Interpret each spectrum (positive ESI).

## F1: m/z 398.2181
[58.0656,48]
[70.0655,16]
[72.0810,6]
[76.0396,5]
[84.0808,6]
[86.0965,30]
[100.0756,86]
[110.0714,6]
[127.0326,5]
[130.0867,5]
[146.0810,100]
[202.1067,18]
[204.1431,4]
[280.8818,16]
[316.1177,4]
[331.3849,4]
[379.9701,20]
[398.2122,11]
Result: Small ions: 146.0810 C6H12NO3+, 110.0714 C5H8N3+, 100.0756 C5H10NO+, 86.0965 C5H12N+, 84.0808 C5H10N+, 72.0810 C4H10N+, 70.0655 C4H8N+, 58.0656 C3H8N+. Candidate ion formulas, none certain: C20H32NO7+ (69% of fragment height). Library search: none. It comes off at 2.9 min.

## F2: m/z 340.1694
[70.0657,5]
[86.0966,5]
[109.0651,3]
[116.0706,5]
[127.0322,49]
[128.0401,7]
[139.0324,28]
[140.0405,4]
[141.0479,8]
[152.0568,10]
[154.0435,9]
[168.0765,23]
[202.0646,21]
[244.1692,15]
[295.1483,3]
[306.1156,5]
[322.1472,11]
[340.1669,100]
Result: Candidate ion formulas, none certain: C16H26N3O3S+ (85% of fragment height). If right, neutral C16H25N3O3S, [M+H]+. Assuming C16H26N3O3S+: main product ions: 295.1483 C15H23N2O2S+, 244.1692 C16H22NO+, 202.0646 C7H12N3O2S+, 168.0765 C7H10N3O2+, 154.0435 C6H8N3S+, 141.0479 C6H9N2S+, 139.0324 C6H7N2S+, 127.0322 C5H7N2S+, 116.0706 C5H10NO2+, 109.0651 C7H9O+, 86.0966 C5H12N+, 70.0657 C4H8N+. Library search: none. It comes off at 2.9 min.

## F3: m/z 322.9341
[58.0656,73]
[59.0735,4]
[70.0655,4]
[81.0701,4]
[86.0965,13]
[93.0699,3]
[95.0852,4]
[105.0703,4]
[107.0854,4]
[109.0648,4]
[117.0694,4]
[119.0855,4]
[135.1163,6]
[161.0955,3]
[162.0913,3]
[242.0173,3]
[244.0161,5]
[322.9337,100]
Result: Small ions: 119.0855 C9H11+, 117.0694 C9H9+, 109.0648 C7H9O+, 107.0854 C8H11+, 105.0703 C8H9+, 95.0852 C7H11+, 86.0965 C5H12N+, 81.0701 C6H9+, 58.0656 C3H8N+. Formula: undetermined. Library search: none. It comes off at 3.0 min.

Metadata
Source given for the study: environmental samples
Acquired on: Q Exactive
This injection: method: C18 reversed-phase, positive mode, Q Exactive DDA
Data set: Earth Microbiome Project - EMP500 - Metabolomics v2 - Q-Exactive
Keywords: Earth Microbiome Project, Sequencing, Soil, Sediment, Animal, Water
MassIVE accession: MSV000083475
